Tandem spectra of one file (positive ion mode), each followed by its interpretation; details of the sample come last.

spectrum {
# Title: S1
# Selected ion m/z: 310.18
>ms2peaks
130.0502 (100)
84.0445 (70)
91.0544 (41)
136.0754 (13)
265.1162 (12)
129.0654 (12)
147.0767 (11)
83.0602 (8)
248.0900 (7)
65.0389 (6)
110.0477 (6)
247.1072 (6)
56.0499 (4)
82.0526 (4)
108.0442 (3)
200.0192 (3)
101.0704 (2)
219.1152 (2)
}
Small ions: 147.0767 C5H11N2O3+, 136.0754 C8H10NO+, 91.0544 C7H7+, 84.0445 C4H6NO+, 83.0602 C4H7N2+, 65.0389 C5H5+. RT 6.0 min.

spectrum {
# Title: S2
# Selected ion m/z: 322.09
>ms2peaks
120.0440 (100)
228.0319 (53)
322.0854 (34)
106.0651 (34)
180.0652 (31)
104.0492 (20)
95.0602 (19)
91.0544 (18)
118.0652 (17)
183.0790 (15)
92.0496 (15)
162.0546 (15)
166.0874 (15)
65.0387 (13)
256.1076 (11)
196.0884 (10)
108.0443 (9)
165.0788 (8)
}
Small ions: 120.0440 C7H6NO+, 118.0652 C8H8N+, 108.0443 C6H6NO+, 106.0651 C7H8N+, 104.0492 C7H6N+, 95.0602 C5H7N2+, 92.0496 C6H6N+, 91.0544 C7H7+, 65.0387 C5H5+. RT 6.0 min.

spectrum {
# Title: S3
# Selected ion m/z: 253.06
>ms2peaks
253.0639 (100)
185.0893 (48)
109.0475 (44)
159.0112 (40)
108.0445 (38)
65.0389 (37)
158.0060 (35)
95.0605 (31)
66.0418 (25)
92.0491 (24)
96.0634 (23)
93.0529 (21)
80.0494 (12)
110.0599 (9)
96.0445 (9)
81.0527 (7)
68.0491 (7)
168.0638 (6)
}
Small ions: 110.0599 C6H8NO+, 108.0445 C6H6NO+, 96.0445 C5H6NO+, 95.0605 C5H7N2+, 80.0494 C5H6N+, 68.0491 C4H6N+, 65.0389 C5H5+. RT 6.0 min.

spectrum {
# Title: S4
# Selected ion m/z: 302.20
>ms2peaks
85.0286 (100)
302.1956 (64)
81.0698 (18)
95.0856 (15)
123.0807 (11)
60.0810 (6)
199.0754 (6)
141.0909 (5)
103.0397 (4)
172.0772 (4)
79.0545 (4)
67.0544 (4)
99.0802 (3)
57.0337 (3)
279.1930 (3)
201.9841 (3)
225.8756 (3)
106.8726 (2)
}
Small ions: 123.0807 C8H11O+, 95.0856 C7H11+, 85.0286 C4H5O2+, 81.0698 C6H9+, 60.0810 C3H10N+. RT 6.1 min.

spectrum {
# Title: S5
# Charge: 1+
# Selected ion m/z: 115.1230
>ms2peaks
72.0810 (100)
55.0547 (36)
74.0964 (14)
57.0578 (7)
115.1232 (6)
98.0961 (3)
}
Small ions: 74.0964 C4H12N+, 72.0810 C4H10N+. RT 6.2 min.

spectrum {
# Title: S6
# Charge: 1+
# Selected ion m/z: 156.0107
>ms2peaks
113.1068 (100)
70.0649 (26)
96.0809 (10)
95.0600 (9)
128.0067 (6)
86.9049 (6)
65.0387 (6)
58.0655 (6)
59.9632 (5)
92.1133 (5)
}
Small ions: 65.0387 C5H5+. RT 6.2 min.

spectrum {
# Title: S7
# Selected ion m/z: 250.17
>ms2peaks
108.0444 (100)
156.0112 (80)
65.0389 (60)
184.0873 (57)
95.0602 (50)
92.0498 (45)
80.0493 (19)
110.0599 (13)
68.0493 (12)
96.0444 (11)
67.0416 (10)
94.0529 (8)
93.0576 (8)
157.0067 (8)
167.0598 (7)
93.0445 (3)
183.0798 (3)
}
Not annotated. RT 6.2 min.

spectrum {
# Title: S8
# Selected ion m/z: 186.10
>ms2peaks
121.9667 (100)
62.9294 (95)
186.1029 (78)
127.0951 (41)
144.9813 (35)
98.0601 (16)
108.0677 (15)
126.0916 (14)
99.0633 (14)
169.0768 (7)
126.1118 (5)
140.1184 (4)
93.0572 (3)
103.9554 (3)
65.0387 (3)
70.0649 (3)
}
Small ions: 126.0916 C7H12NO+. RT 6.3 min.

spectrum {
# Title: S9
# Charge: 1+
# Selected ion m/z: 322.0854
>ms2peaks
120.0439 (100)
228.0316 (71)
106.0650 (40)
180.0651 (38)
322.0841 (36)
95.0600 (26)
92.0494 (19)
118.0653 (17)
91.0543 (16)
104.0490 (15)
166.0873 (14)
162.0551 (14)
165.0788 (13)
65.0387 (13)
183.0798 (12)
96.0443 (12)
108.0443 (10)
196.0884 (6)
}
Small ions: 118.0653 C8H8N+, 108.0443 C6H6NO+, 106.0650 C7H8N+, 104.0490 C7H6N+, 96.0443 C5H6NO+, 95.0600 C5H7N2+, 92.0494 C6H6N+, 91.0543 C7H7+, 65.0387 C5H5+. RT 6.3 min.

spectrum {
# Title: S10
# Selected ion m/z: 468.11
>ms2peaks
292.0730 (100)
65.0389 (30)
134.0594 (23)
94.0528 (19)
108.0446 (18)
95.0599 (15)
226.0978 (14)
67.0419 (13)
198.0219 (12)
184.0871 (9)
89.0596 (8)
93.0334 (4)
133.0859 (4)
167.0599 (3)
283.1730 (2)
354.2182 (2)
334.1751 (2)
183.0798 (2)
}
Small ions: 108.0446 C6H6NO+, 95.0599 C5H7N2+, 89.0596 C4H9O2+, 65.0389 C5H5+. RT 6.3 min.

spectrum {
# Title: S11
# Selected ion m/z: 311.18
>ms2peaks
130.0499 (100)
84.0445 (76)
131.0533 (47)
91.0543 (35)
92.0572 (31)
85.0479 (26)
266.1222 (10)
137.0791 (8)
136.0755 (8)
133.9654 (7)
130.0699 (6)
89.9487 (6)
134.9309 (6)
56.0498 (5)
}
Small ions: 136.0755 C8H10NO+, 91.0543 C7H7+, 84.0445 C4H6NO+, 56.0498 C3H6N+. RT 6.4 min.

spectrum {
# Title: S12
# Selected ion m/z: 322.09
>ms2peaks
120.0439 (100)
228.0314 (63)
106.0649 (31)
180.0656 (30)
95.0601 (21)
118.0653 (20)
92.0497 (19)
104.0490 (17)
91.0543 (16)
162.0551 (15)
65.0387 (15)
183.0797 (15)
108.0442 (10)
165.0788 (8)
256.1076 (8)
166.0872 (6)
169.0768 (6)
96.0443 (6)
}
Small ions: 120.0439 C7H6NO+, 118.0653 C8H8N+, 108.0442 C6H6NO+, 106.0649 C7H8N+, 96.0443 C5H6NO+, 95.0601 C5H7N2+, 92.0497 C6H6N+, 91.0543 C7H7+, 65.0387 C5H5+. RT 6.6 min.

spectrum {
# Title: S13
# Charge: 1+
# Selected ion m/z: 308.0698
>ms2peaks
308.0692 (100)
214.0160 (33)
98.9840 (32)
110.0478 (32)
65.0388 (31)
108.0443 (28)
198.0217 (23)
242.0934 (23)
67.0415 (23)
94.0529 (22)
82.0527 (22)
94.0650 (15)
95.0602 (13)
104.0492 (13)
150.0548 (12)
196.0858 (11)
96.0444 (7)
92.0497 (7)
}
Small ions: 108.0443 C6H6NO+, 104.0492 C7H6N+, 96.0444 C5H6NO+, 95.0602 C5H7N2+, 94.0650 C6H8N+, 92.0497 C6H6N+, 65.0388 C5H5+. RT 6.7 min.

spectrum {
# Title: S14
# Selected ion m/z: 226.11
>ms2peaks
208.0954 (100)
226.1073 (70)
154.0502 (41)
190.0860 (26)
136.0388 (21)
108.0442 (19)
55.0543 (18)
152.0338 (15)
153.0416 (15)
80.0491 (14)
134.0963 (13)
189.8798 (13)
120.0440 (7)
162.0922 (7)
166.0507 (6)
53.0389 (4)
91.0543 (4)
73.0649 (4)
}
Small ions: 134.0963 C9H12N+, 80.0491 C5H6N+, 55.0543 C4H7+. RT 7.1 min.

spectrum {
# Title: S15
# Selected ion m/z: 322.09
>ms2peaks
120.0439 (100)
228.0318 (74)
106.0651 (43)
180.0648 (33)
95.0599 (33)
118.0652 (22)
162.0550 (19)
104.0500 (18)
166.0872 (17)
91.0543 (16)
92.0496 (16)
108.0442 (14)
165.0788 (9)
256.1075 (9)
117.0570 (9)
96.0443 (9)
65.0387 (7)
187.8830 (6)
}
Small ions: 118.0652 C8H8N+, 108.0442 C6H6NO+, 106.0651 C7H8N+, 96.0443 C5H6NO+, 95.0599 C5H7N2+, 92.0496 C6H6N+, 91.0543 C7H7+, 65.0387 C5H5+. RT 7.1 min.

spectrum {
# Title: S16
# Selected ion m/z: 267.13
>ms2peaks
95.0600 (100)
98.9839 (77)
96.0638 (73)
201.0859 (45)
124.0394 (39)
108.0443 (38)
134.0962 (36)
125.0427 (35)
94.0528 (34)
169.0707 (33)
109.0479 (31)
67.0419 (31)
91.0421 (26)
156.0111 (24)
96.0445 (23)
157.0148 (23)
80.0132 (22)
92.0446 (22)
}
Small ions: 96.0445 C5H6NO+, 95.0600 C5H7N2+. RT 7.2 min.

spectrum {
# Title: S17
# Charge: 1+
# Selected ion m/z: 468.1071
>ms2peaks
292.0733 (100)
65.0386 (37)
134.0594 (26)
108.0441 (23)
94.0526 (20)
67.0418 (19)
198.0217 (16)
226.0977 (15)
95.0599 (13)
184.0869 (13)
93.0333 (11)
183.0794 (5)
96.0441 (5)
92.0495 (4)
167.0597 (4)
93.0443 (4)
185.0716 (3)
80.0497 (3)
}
Small ions: 108.0441 C6H6NO+, 95.0599 C5H7N2+, 93.0333 C6H5O+, 65.0386 C5H5+. RT 7.2 min.

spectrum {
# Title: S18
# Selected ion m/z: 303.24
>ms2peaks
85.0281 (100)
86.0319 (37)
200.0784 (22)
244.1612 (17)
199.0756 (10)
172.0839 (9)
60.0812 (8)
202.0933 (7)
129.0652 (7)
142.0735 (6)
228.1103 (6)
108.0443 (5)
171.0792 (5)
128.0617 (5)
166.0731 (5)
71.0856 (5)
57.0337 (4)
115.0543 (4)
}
Small ions: 85.0281 C4H5O2+, 60.0812 C3H10N+. RT 7.2 min.

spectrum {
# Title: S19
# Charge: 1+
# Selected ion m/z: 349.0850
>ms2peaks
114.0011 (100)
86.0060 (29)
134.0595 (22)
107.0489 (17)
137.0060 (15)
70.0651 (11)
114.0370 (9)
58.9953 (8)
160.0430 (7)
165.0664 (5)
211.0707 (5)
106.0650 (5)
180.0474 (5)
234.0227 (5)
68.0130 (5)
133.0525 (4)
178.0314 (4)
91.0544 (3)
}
Small ions: 107.0489 C7H7O+, 106.0650 C7H8N+, 70.0651 C4H8N+. RT 7.2 min.

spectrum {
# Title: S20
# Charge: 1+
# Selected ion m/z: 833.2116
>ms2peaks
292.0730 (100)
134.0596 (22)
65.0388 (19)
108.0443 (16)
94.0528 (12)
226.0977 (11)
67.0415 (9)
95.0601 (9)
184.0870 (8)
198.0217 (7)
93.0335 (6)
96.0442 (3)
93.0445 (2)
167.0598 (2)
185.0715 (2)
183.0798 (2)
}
Small ions: 108.0443 C6H6NO+, 95.0601 C5H7N2+, 93.0335 C6H5O+, 65.0388 C5H5+. RT 7.2 min.

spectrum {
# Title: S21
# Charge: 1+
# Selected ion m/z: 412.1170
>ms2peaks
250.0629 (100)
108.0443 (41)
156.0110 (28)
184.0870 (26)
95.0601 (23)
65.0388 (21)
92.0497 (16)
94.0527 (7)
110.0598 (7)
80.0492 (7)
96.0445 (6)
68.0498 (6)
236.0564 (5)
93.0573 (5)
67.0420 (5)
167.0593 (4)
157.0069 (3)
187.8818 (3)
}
Small ions: 110.0598 C6H8NO+, 108.0443 C6H6NO+, 96.0445 C5H6NO+, 95.0601 C5H7N2+, 92.0497 C6H6N+, 80.0492 C5H6N+, 68.0498 C4H6N+, 65.0388 C5H5+. RT 7.2 min.

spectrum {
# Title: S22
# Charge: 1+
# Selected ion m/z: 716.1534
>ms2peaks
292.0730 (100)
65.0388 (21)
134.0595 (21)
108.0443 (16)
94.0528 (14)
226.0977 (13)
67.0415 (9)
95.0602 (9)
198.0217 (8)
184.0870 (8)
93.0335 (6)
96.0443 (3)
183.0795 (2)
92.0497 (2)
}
Small ions: 108.0443 C6H6NO+, 95.0602 C5H7N2+, 93.0335 C6H5O+, 65.0388 C5H5+. RT 7.2 min.

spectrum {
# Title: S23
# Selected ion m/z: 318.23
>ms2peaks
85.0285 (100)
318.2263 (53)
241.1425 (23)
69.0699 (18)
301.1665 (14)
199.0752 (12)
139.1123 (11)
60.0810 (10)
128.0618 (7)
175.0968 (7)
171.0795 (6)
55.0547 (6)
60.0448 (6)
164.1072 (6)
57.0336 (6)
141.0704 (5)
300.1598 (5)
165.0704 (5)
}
Small ions: 85.0285 C4H5O2+, 69.0699 C5H9+, 60.0810 C3H10N+, 60.0448 C2H6NO+, 57.0336 C3H5O+, 55.0547 C4H7+. RT 7.3 min.

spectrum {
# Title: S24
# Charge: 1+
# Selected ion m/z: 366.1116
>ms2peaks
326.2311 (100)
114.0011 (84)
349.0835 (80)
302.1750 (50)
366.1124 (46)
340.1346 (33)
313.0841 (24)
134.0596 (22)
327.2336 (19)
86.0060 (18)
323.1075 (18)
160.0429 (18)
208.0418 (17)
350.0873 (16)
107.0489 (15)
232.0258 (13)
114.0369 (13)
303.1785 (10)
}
Small ions: 134.0596 C8H8NO+, 107.0489 C7H7O+. RT 7.4 min.

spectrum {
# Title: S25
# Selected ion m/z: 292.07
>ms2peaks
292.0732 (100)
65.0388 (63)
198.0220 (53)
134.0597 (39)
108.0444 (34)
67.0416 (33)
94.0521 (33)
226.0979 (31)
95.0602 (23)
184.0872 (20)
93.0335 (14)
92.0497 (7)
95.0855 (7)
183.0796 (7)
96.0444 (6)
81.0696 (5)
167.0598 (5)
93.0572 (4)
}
Small ions: 134.0597 C8H8NO+, 108.0444 C6H6NO+, 96.0444 C5H6NO+, 95.0602 C5H7N2+, 93.0335 C6H5O+, 92.0497 C6H6N+, 81.0696 C6H9+, 65.0388 C5H5+. RT 7.4 min.

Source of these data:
Organism or sample type: Homo sapiens
Instrument: Q Exactive
Material: urine
Clinical group: resistant hypertension patients
Extract: chloroform/methanol/water (1:3:1)
Method: pHILIC, Q Exactive, positive mode MS/MS
Smoking: NonSmoker
Dataset: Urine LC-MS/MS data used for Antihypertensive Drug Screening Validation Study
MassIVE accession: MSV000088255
